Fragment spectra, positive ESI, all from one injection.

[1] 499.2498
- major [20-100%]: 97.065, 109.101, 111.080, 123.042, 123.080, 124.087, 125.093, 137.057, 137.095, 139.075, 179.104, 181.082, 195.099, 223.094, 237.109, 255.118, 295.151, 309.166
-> Tentative composition C23H40NaO10+. It comes off at 10.8 min.
Assigned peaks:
- 97.065: C6H9O+
- 109.101: C8H13+
- 123.042: C5H8NaO2+
- 137.057: C6H10NaO2+
- 139.075: C8H11O2+
- 179.104: C9H16NaO2+
- 181.082: C8H14NaO3+
- 195.099: C9H16NaO3+
- 223.094: C10H16NaO4+
- 237.109: C11H18NaO4+
- 295.151: C14H24NaO5+
- 309.166: C15H26NaO5+

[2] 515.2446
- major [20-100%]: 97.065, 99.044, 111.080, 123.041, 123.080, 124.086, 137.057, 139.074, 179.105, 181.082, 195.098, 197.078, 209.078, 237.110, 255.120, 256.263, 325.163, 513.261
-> Tentative composition C21H35N6O9+. The call may need more than this one scan. It comes off at 10.4 min.
Assigned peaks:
- 97.065: C6H9O+
- 99.044: C5H7O2+
- 111.080: C7H11O+
- 124.086: C6H10N3+

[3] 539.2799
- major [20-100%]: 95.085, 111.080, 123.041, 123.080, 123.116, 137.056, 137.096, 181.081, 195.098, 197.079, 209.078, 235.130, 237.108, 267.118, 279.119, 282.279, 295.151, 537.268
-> Tentative formulas, best first: C27H43N2O7S+, score 0.11. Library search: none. It comes off at 10.2 min.

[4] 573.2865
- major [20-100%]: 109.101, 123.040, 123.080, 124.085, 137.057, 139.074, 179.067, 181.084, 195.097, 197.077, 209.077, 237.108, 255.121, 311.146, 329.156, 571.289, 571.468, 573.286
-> Tentative formulas, best first: C26H46NaO12+, score 0.09. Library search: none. It comes off at 10.5 min.

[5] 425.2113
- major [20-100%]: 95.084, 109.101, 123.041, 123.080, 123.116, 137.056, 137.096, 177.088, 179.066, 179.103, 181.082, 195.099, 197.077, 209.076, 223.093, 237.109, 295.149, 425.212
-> C20H34NaO8+; most likely C20H34O8 as [M+Na]+. No structure assigned. A better scan would help confirm this. It comes off at 9.7 min.
Assigned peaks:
- 109.101: C8H13+
- 123.041: C5H8NaO2+
- 123.116: C9H15+
- 137.056: C6H10NaO2+
- 137.096: C9H13O+
- 177.088: C9H14NaO2+
- 179.066: C8H12NaO3+
- 179.103: C9H16NaO2+
- 181.082: C8H14NaO3+
- 195.099: C9H16NaO3+
- 197.077: C8H14NaO4+
- 223.093: C10H16NaO4+
- 237.109: C11H18NaO4+
- 295.149: C14H24NaO5+
- 425.212: precursor

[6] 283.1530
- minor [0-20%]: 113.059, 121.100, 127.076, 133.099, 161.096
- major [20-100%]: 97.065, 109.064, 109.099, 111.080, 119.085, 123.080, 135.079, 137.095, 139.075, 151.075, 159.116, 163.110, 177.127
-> Likely artemisinin, CC1CCC2C(C)C(=O)OC3OC4(C)CCC1C32OO4 (C15H22O5, [M+H]+). It comes off at 10.6 min.
Candidates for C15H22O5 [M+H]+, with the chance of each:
- artemisinin, CC1CCC2C(C)C(=O)OC3OC4(C)CCC1C32OO4 70%
- CC1CCC2CC(=O)OC3(C)OC4(C)CCC1C23OO4 5%
- CC1CCC23OOC(C)(O2)C2OC3(C1)C(C)C(=O)C2C 4%
- CC1COC2OC3(C)CCC4C(C)C(=O)CC1C24OO3 3%
- something else 18%
Assigned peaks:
- 97.065: C6H9O+
- 109.064: C7H9O+
- 111.080: C7H11O+
- 113.059: C6H9O2+
- 119.085: C9H11+
- 121.100: C9H13+
- 127.076: C7H11O2+
- 135.079: C9H11O+
- 137.095: C9H13O+
- 139.075: C8H11O2+
- 151.075: C9H11O2+
- 159.116: C12H15+
- 161.096: C11H13O+
- 163.110: C11H15O+
- 177.127: C12H17O+

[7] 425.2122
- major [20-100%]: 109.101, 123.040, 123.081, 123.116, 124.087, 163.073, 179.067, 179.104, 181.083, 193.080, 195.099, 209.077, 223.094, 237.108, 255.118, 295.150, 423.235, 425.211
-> C20H34NaO8+; most likely C20H34O8 as [M+Na]+. No structure assigned. It comes off at 10.3 min.
Assigned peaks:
- 109.101: C8H13+
- 123.040: C5H8NaO2+
- 163.073: C8H12NaO2+
- 179.067: C8H12NaO3+
- 179.104: C9H16NaO2+
- 181.083: C8H14NaO3+
- 195.099: C9H16NaO3+
- 209.077: C9H14NaO4+
- 223.094: C10H16NaO4+
- 237.108: C11H18NaO4+
- 255.118: C11H20NaO5+
- 295.150: C14H24NaO5+
- 425.211: precursor

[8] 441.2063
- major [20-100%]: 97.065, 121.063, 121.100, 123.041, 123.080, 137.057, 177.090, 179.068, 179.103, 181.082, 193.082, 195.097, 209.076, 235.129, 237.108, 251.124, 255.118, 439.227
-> C20H34NaO9+; most likely C20H34O9 as [M+Na]+. No structure assigned. A better scan would help confirm this. It comes off at 10.0 min.
Assigned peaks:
- 97.065: C6H9O+
- 121.063: C6H10NaO+
- 123.041: C5H8NaO2+
- 137.057: C6H10NaO2+
- 179.068: C8H12NaO3+
- 179.103: C9H16NaO2+
- 181.082: C8H14NaO3+
- 193.082: C9H14NaO3+
- 195.097: C9H16NaO3+
- 209.076: C9H14NaO4+
- 235.129: C12H20NaO3+
- 237.108: C11H18NaO4+
- 251.124: C12H20NaO4+
- 255.118: C11H20NaO5+

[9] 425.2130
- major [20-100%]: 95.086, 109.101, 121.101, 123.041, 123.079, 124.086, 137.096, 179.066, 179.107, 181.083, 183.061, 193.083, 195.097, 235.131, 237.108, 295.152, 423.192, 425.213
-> Tentative composition C20H34NaO8+. The call may need more than this one scan. It comes off at 10.8 min.
Assigned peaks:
- 95.086: C7H11+
- 109.101: C8H13+
- 121.101: C9H13+
- 123.041: C5H8NaO2+
- 137.096: C9H13O+
- 179.107: C11H15O2+
- 181.083: C8H14NaO3+
- 183.061: C7H12NaO4+
- 193.083: C9H14NaO3+
- 195.097: C9H16NaO3+
- 237.108: C11H18NaO4+
- 425.213: precursor

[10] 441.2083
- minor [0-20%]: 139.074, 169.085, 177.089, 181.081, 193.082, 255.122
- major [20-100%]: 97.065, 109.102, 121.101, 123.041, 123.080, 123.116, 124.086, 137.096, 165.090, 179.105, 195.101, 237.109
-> Fragments with one fitting formula: 109.102 C8H13+. No formula scored well. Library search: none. It comes off at 11.1 min.

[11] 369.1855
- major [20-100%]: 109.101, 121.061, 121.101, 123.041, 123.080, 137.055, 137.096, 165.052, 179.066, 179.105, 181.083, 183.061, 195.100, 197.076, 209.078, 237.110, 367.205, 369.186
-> C17H30NaO7+; most likely C17H30O7 as [M+Na]+. No structure assigned. A better scan would help confirm this. It comes off at 9.9 min.
Assigned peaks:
- 109.101: C8H13+
- 121.061: C6H10NaO+
- 121.101: C9H13+
- 123.041: C5H8NaO2+
- 137.096: C9H13O+
- 165.052: C7H10NaO3+
- 181.083: C8H14NaO3+
- 183.061: C7H12NaO4+
- 209.078: C9H14NaO4+
- 237.110: C11H18NaO4+
- 369.186: precursor

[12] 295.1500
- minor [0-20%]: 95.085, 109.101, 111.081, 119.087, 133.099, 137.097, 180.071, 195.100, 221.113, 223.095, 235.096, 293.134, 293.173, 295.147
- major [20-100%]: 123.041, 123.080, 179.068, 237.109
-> Tentative composition C14H24NaO5+. A better scan would help confirm this. It comes off at 10.1 min.
Assigned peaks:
- 95.085: C7H11+
- 109.101: C8H13+
- 111.081: C7H11O+
- 119.087: C9H11+
- 123.041: C5H8NaO2+
- 137.097: C9H13O+
- 179.068: C8H12NaO3+
- 221.113: C11H18NaO3+ (C3H6O2 lost)
- 235.096: C11H16NaO4+ (C3H8O lost)
- 237.109: C11H18NaO4+ (C3H6O lost)

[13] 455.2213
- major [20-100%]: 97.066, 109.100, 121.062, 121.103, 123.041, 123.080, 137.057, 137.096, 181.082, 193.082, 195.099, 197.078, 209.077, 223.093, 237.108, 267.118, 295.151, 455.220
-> C21H36NaO9+; most likely C21H36O9 as [M+Na]+. No structure assigned. A better scan would help confirm this. It comes off at 10.0 min.
Assigned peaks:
- 97.066: C6H9O+
- 121.062: C6H10NaO+
- 121.103: C9H13+
- 123.041: C5H8NaO2+
- 137.057: C6H10NaO2+
- 137.096: C9H13O+
- 181.082: C8H14NaO3+
- 193.082: C9H14NaO3+
- 195.099: C9H16NaO3+
- 197.078: C8H14NaO4+
- 209.077: C9H14NaO4+
- 223.093: C10H16NaO4+
- 237.108: C11H18NaO4+
- 267.118: C12H20NaO5+
- 455.220: precursor

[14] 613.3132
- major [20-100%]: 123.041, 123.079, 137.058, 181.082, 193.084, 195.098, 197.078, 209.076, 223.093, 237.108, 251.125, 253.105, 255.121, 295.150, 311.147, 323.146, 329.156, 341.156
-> Tentative formulas, best first: C36H46NaO7+, score 0.08. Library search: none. It comes off at 10.2 min.

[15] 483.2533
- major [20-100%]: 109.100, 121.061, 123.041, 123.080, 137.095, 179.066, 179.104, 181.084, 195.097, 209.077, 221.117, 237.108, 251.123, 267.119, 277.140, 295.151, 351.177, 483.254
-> No formula scored well. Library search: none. It comes off at 9.8 min.

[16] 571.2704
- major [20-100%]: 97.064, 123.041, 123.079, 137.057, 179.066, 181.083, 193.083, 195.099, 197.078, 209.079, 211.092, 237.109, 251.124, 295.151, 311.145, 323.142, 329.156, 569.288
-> No formula scored well. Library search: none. It comes off at 10.1 min.

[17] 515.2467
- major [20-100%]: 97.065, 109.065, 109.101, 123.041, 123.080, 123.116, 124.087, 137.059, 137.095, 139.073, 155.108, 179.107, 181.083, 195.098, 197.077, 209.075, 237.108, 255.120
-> Tentative composition C21H35N6O9+. The call may need more than this one scan. It comes off at 10.9 min.
Assigned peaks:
- 97.065: C6H9O+
- 109.065: C7H9O+
- 109.101: C8H13+
- 123.116: C9H15+
- 124.087: C6H10N3+
- 137.059: C8H9O2+
- 155.108: C9H15O2+
- 179.107: C11H15O2+

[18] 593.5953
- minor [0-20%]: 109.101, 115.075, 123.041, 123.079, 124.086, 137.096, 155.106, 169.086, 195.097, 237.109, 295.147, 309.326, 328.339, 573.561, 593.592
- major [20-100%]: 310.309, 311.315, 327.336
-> Tentatively CCCCCCCCCCCCCCCCCC(=O)NCCNC(=O)CCCCCCCCCCCCCCCCC or a related isomer (C38H76N2O2, [M+H]+). It comes off at 11.4 min.
Candidates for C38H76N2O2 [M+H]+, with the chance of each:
- CCCCCCCCCCCCCCCCCC(=O)NCCNC(=O)CCCCCCCCCCCCCCCCC 66%
- something else 34%
Assigned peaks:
- 109.101: C8H13+
- 115.075: C6H11O2+
- 137.096: C9H13O+
- 155.106: C9H15O2+
- 309.326: C20H41N2+
- 310.309: C20H40NO+
- 327.336: C20H43N2O+
- 593.592: precursor

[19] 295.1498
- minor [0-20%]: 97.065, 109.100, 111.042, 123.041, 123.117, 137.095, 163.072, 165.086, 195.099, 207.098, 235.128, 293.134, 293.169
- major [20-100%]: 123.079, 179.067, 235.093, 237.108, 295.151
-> Tentative composition C12H19N6O3+. The call may need more than this one scan. It comes off at 9.6 min.
Candidates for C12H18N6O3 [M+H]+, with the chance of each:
- Puromycin aminonucleoside, CN(C)c1ncnc2c1ncn2C1OC(CO)C(N)C1O 37%
- something else 63%
Assigned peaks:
- 97.065: C6H9O+
- 109.100: C8H13+
- 163.072: C6H7N6+
- 179.067: C6H7N6O+
- 195.099: C7H11N6O+
- 207.098: C8H11N6O+ (C4H8O2 lost)
- 235.093: C9H11N6O2+ (C3H8O lost)
- 237.108: C9H13N6O2+ (C3H6O lost)
- 295.151: precursor

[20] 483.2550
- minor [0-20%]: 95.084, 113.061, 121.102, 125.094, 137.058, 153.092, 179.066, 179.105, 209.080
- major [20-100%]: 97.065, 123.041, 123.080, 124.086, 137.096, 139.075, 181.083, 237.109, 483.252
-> Fragments with one fitting formula: 121.102 C9H13+. No formula scored well. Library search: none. It comes off at 11.4 min.

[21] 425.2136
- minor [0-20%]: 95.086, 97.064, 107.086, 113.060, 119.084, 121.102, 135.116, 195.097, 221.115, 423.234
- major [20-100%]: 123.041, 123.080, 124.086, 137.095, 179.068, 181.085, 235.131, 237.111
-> Tentative composition C20H34NaO8+. The call may need more than this one scan. It comes off at 11.3 min.
Assigned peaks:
- 95.086: C7H11+
- 107.086: C8H11+
- 113.060: C6H9O2+
- 121.102: C9H13+
- 123.041: C5H8NaO2+
- 135.116: C10H15+
- 179.068: C8H12NaO3+
- 221.115: C11H18NaO3+

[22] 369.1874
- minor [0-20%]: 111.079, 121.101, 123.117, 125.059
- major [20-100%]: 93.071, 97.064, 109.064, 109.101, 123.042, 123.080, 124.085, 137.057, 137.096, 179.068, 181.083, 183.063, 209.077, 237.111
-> C17H30NaO7+; most likely C17H30O7 as [M+Na]+. No structure assigned. A better scan would help confirm this. It comes off at 11.2 min.
Assigned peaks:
- 93.071: C7H9+
- 109.064: C7H9O+
- 109.101: C8H13+
- 121.101: C9H13+
- 123.042: C5H8NaO2+
- 123.117: C9H15+
- 125.059: C7H9O2+
- 137.057: C6H10NaO2+
- 137.096: C9H13O+
- 179.068: C8H12NaO3+
- 181.083: C8H14NaO3+
- 183.063: C7H12NaO4+
- 209.077: C9H14NaO4+
- 237.111: C11H18NaO4+

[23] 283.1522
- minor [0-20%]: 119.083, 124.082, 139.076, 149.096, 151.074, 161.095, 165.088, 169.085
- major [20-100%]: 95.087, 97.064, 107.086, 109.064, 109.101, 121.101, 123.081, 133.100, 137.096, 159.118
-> Likely artemisinin, CC1CCC2C(C)C(=O)OC3OC4(C)CCC1C32OO4 (C15H22O5, [M+H]+). It comes off at 10.5 min.
Candidates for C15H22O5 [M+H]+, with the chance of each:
- artemisinin, CC1CCC2C(C)C(=O)OC3OC4(C)CCC1C32OO4 71%
- CC1CCC2CC(=O)OC3(C)OC4(C)CCC1C23OO4 5%
- CC1CCC23OOC(C)(O2)C2OC3(C1)C(C)C(=O)C2C 4%
- CC1COC2OC3(C)CCC4C(C)C(=O)CC1C24OO3 3%
- something else 17%
Assigned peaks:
- 95.087: C7H11+
- 97.064: C6H9O+
- 107.086: C8H11+
- 109.064: C7H9O+
- 109.101: C8H13+
- 121.101: C9H13+
- 133.100: C10H13+
- 137.096: C9H13O+
- 139.076: C8H11O2+
- 149.096: C10H13O+
- 151.074: C9H11O2+
- 159.118: C12H15+
- 161.095: C11H13O+
- 169.085: C9H13O3+

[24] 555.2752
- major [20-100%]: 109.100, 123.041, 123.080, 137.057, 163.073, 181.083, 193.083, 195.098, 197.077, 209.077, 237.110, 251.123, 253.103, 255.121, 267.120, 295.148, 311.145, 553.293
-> Tentative formulas, best first: C26H44NaO11+, score 0.09. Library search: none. It comes off at 10.3 min.

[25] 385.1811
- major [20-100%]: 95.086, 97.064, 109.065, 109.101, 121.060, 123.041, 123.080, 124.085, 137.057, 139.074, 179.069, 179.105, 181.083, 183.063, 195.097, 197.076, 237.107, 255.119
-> Fragments with one fitting formula: 109.101 C8H13+, 95.086 C7H11+. No formula scored well. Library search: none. It comes off at 10.0 min.

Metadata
Organism or sample type: Homo sapiens
Instrument: maXis
Method: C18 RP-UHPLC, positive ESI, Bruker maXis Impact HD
Material: feces (swab extract)
Extract: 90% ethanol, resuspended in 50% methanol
Dataset: feeding study
Keywords: human, fecal, swab wash test
